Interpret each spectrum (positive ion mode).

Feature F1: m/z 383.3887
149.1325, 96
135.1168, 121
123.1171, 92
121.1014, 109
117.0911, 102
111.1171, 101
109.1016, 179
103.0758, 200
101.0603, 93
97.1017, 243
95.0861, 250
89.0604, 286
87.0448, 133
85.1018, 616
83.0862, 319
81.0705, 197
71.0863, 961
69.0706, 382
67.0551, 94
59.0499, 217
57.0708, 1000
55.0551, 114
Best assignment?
Low-mass fragments fit 123.1171 C9H15+, 121.1014 C9H13+, 111.1171 C8H15+, 109.1016 C8H13+, 103.0758 C5H11O2+, 101.0603 C5H9O2+, 97.1017 C7H13+, 95.0861 C7H11+, 89.0604 C4H9O2+, 87.0448 C4H7O2+, 85.1018 C6H13+, 83.0862 C6H11+, 81.0705 C6H9+, 71.0863 C5H11+, 69.0706 C5H9+, 67.0551 C5H7+, 59.0499 C3H7O+. Possible markers: 89.0604 (polyethylene glycol unit). Formula: undetermined. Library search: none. RT = 3657 s

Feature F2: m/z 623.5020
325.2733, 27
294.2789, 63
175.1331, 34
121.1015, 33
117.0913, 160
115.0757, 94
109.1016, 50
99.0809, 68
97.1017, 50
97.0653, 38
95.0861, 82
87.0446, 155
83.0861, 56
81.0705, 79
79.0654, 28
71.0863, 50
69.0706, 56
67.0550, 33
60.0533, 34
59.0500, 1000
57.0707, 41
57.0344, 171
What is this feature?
Low-mass fragments fit 117.0913 C6H13O2+, 115.0757 C6H11O2+, 99.0809 C6H11O+, 95.0861 C7H11+, 87.0446 C4H7O2+, 83.0861 C6H11+, 81.0705 C6H9+, 71.0863 C5H11+, 69.0706 C5H9+, 59.0500 C3H7O+. Formula: undetermined. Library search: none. RT = 3655 s

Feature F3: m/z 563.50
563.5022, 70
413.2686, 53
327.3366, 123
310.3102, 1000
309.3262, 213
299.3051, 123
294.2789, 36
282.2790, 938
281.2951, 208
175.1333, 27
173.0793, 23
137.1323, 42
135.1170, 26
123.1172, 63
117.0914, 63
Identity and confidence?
Low-mass fragments fit 123.1172 C9H15+, 117.0914 C6H13O2+. Formula: undetermined. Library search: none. RT = 3647 s

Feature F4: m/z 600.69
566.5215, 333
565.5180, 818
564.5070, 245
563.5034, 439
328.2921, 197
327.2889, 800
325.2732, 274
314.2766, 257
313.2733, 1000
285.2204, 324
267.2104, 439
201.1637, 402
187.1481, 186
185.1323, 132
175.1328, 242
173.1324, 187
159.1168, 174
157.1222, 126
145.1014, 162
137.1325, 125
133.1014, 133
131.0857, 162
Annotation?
Low-mass fragments fit 145.1014 C11H13+, 137.1325 C10H17+, 131.0857 C10H11+. Formula: undetermined. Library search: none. RT = 3655 s

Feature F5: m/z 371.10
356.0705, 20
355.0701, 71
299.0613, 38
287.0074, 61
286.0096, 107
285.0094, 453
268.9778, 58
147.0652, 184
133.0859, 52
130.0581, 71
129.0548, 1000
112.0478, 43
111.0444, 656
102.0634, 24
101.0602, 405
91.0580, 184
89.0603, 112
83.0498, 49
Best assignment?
Low-mass fragments fit 129.0548 C6H9O3+, 111.0444 C6H7O2+, 101.0602 C5H9O2+, 89.0603 C4H9O2+. Formula: undetermined. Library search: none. RT = 3655 s

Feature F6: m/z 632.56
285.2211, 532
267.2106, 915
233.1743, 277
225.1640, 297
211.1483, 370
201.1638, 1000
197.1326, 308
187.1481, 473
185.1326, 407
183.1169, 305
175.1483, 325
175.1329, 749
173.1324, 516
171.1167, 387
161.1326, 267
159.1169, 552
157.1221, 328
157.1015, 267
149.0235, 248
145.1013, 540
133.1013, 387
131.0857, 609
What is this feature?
Low-mass fragments fit 161.1326 C12H17+, 159.1169 C12H15+, 157.1015 C12H13+, 145.1013 C11H13+, 131.0857 C10H11+. Formula: undetermined. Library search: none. RT = 3649 s

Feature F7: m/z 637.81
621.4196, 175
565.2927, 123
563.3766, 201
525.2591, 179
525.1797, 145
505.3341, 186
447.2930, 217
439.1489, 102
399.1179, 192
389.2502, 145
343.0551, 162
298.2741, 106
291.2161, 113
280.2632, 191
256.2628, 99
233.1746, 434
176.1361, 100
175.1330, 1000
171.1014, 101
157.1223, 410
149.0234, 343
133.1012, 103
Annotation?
Formula: undetermined. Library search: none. RT = 3650 s

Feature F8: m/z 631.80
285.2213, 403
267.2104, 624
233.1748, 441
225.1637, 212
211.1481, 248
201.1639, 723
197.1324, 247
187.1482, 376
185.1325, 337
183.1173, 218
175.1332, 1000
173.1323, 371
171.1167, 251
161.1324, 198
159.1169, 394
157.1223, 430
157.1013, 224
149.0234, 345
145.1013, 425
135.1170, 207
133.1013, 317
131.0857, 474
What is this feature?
Low-mass fragments fit 157.1013 C12H13+, 145.1013 C11H13+, 135.1170 C10H15+, 131.0857 C10H11+. Formula: undetermined. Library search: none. RT = 3657 s

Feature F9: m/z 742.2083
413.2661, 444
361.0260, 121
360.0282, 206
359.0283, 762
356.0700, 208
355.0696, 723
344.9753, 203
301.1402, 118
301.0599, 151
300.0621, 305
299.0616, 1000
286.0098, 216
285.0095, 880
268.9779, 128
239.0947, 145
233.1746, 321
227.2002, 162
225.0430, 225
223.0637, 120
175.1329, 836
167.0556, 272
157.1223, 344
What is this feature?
Likely siloxane background ion. (p = 0.95). RT = 3652 s

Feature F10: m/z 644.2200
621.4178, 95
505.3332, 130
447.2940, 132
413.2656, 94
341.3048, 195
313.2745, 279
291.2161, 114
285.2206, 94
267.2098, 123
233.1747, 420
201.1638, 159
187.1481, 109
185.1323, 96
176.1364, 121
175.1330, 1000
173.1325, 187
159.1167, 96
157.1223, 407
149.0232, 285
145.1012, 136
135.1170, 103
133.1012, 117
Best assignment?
Low-mass fragments fit 135.1170 C10H15+. Formula: undetermined. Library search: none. RT = 3650 s

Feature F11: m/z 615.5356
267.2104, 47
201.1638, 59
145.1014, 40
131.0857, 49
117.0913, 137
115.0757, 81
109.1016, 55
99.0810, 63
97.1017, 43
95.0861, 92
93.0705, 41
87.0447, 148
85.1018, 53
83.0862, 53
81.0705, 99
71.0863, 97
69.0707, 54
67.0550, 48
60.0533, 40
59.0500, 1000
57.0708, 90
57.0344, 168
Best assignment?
Low-mass fragments fit 117.0913 C6H13O2+, 115.0757 C6H11O2+, 109.1016 C8H13+, 99.0810 C6H11O+, 95.0861 C7H11+, 87.0447 C4H7O2+, 85.1018 C6H13+, 83.0862 C6H11+, 81.0705 C6H9+, 71.0863 C5H11+, 69.0707 C5H9+, 59.0500 C3H7O+. Formula: undetermined. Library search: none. RT = 3652 s

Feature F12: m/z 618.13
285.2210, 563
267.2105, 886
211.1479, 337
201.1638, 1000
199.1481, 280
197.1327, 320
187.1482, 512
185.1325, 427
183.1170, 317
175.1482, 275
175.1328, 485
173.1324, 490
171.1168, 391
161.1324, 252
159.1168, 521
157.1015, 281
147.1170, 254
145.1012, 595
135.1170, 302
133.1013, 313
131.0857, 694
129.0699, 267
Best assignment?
Low-mass fragments fit 157.1015 C12H13+, 147.1170 C11H15+, 135.1170 C10H15+, 131.0857 C10H11+, 129.0699 C10H9+. Formula: undetermined. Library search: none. RT = 3658 s

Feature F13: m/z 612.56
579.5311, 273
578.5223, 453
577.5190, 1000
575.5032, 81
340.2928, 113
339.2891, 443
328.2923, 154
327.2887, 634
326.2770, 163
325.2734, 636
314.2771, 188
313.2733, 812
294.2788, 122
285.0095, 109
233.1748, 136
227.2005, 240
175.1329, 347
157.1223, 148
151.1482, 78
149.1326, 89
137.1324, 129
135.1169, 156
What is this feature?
Low-mass fragments fit 151.1482 C11H19+, 149.1326 C11H17+, 135.1169 C10H15+. Formula: undetermined. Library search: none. RT = 3651 s

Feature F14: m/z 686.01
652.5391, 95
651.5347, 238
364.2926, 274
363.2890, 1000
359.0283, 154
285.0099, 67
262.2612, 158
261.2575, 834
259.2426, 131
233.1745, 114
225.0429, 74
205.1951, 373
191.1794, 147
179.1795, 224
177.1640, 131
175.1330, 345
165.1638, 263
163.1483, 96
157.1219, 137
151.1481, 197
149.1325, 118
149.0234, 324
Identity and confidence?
Low-mass fragments fit 163.1483 C12H19+, 149.1325 C11H17+. Formula: undetermined. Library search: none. RT = 3654 s

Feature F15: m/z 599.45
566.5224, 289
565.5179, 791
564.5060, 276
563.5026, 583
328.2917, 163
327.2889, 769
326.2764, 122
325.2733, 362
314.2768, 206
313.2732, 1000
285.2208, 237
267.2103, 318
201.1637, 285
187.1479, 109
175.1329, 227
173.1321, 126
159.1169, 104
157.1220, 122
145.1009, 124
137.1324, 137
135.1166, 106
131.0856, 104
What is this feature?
Low-mass fragments fit 159.1169 C12H15+, 131.0856 C10H11+. Formula: undetermined. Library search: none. RT = 3656 s

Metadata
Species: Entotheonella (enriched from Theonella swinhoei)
Acquired on: Q Exactive
Dataset: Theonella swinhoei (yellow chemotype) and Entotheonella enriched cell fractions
